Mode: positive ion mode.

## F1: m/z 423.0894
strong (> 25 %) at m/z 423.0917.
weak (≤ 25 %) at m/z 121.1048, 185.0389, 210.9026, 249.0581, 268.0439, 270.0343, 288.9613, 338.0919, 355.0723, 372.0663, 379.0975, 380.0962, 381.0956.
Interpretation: Ion formula probably C17H20NaO11+. A better scan would help confirm this. Retention 2.5 min.

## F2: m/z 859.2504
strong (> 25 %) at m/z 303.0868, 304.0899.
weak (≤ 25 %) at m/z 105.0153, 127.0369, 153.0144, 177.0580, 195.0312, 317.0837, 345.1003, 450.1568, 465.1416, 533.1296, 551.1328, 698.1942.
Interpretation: Ion formula probably C37H47O23+. Retention 2.5 min.
Ranked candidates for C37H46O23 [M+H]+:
  COc1ccc(C2CC(=O)c3c(O)cc(OC4OC(COC5OC(C)C(O)C(O)C5O)C(O)C(O)C4OC4OC(COC(=O)CC(=O)O)C(O)C(O)C4O)cc3O2)cc1O (in silico) 0.11
  something else 0.89
Fragment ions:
  303.0868 C16H15O6+
  317.0837 C13H17O9+
  345.1003 C11H21O12+

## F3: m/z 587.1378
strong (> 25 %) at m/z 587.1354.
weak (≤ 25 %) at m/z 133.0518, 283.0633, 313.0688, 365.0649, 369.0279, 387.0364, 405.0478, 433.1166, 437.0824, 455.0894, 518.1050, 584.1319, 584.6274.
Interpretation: Ion formula probably C26H28NaO14+. Retention 2.3 min.
Ranked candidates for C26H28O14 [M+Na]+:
  Isovitexin 2''-O-arabinoside, O=c1cc(-c2ccc(O)cc2)oc2cc(O)c(C3OC(CO)C(O)C(O)C3OC3OCC(O)C(O)C3O)c(O)c12 0.15
  O=c1cc(-c2ccc(O)cc2)oc2c(C3OC(CO)C(O)C(O)C3OC3OC(CO)C(O)C3O)c(O)cc(O)c12 0.10
  something else 0.75
Fragment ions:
  387.0364 C18H11O10+
  455.0894 C21H20NaO10+
  587.1354 C26H28NaO14+ precursor

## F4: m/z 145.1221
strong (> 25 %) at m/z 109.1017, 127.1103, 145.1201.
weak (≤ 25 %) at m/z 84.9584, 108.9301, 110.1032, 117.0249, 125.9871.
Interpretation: Ion C8H17O2+, likely [M+H]+ of C8H16O2; structure open. Retention 2.0 min.
Ranked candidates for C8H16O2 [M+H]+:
  Tetrahydro-2,5-dimethyl-2H-pyranmethanol, CC1CCC(C)(CO)OC1 0.13
  something else 0.87
Fragment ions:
  109.1017 C8H13+
  127.1103 C8H15O+
  145.1201 C8H17O2+ precursor

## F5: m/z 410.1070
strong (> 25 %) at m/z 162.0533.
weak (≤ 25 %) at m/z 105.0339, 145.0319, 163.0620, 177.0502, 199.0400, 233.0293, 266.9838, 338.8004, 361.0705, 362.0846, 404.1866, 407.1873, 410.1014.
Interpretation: Ion C18H20NO10+, likely [M+H]+ of C18H19NO10; structure open. Retention 1.9 min.
Fragment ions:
  162.0533 C9H8NO2+
  199.0400 C12H7O3+
  233.0293 C8H9O8+

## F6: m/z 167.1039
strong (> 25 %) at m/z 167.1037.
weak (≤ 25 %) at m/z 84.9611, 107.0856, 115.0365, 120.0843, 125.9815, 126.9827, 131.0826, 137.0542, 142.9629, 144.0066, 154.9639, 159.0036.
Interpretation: Ion formula probably C6H11N6+. A better scan would help confirm this. Retention 2.0 min.

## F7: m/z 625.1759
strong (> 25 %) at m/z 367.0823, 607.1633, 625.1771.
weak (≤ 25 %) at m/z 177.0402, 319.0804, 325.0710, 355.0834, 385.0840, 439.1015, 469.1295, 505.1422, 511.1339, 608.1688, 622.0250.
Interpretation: Ion formula probably C28H33O16+. Retention 1.9 min.
Fragment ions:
  177.0402 C6H9O6+
  319.0804 C16H15O7+
  325.0710 C18H13O6+
  385.0840 C9H21O16+
  469.1295 C21H25O12+
  607.1633 C28H31O15+
  625.1771 C28H33O16+ precursor

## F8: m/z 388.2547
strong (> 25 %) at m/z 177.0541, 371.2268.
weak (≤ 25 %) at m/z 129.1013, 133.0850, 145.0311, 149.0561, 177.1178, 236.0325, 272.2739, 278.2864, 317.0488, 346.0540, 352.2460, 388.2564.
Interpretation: [M+NH4]+ of C16H34O9, probably Octaethylene glycol, OCCOCCOCCOCCOCCOCCOCCOCCO. Likely class: Organooxygen compounds. A better scan would help confirm this. Retention 1.8 min.
Ranked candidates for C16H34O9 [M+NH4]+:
  Octaethylene glycol, OCCOCCOCCOCCOCCOCCOCCOCCO 0.85
  something else 0.15
Fragment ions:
  133.0850 C6H13O3+
  177.0541 C10H9O3+
  371.2268 C16H35O9+
  388.2564 C16H38NO9+ precursor

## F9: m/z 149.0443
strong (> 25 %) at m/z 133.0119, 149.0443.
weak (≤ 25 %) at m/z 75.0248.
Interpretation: Ion formula probably C6H13S2+. A better scan would help confirm this. Retention 2.4 min.

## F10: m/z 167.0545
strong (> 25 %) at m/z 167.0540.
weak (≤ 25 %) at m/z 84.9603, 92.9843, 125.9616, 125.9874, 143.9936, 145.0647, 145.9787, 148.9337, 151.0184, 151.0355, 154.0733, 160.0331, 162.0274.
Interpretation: Ion formula probably C5H11O6+. A better scan would help confirm this. Retention 2.4 min.

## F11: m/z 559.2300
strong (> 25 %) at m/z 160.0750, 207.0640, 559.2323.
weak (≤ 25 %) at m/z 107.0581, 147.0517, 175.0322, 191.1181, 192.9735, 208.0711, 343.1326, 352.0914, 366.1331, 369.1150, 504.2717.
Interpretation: Ion C28H35N2O10+, likely [M+H]+ of C28H34N2O10; structure open. A better scan would help confirm this. Retention 2.4 min.
Ranked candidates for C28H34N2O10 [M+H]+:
  CNCCc1c[nH]c2ccc(OC3OC(COC(=O)C=Cc4cc(OC)c(O)c(OC)c4)C(O)C(O)C3O)cc12 (in silico) 0.12
  something else 0.88
Fragment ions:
  160.0750 C10H10NO+
  191.1181 C11H15N2O+
  192.9735 C3HN2O8+
  207.0640 C11H11O4+
  343.1326 C11H23N2O10+
  366.1331 C21H20NO5+
  369.1150 C17H21O9+
  559.2323 C28H35N2O10+ precursor

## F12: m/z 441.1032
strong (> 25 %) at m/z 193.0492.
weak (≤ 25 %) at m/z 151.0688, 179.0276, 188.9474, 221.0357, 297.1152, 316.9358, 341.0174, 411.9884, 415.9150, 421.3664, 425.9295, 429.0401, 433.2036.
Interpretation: Ion formula probably C19H21O12+. A better scan would help confirm this. Retention 2.1 min.
Fragment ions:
  193.0492 C10H9O4+

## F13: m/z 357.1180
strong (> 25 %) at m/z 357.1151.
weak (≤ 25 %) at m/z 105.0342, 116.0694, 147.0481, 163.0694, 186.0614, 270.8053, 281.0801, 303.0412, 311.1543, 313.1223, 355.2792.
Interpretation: Ion formula probably C14H22NaO9+. This ion alone may not settle the call. Retention 2.0 min.

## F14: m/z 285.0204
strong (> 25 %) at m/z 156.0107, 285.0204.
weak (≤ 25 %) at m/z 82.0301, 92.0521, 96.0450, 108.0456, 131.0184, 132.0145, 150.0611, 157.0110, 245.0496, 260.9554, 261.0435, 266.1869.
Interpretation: [M+H]+ of C10H9ClN4O2S; probably Sulfachloropyridazine, Nc1ccc(S(=O)(=O)Nc2ccc(Cl)nn2)cc1 or a near isomer. Likely class: Benzene and substituted derivatives. A better scan would help confirm this. Retention 2.3 min.
Ranked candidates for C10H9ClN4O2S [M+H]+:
  Sulfachloropyridazine, Nc1ccc(S(=O)(=O)Nc2ccc(Cl)nn2)cc1 0.35
  Sulfaclozine, Nc1ccc(S(=O)(=O)Nc2cncc(Cl)n2)cc1 0.19
  something else 0.46
Fragment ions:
  96.0450 C5H6NO+
  156.0107 C6H6NO2S+
  285.0204 C10H10ClN4O2S+ precursor

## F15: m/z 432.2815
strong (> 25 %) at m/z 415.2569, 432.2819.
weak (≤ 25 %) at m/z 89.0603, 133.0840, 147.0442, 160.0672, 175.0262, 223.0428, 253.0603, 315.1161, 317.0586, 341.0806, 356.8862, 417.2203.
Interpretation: Ion formula probably C18H42NO10+. A better scan would help confirm this. Retention 2.0 min.

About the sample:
Organism or sample type: Citrus sinensis
Mass spectrometer: maXis 4G
Run details: material: leaf; extract: ethanol (100%)
Dataset: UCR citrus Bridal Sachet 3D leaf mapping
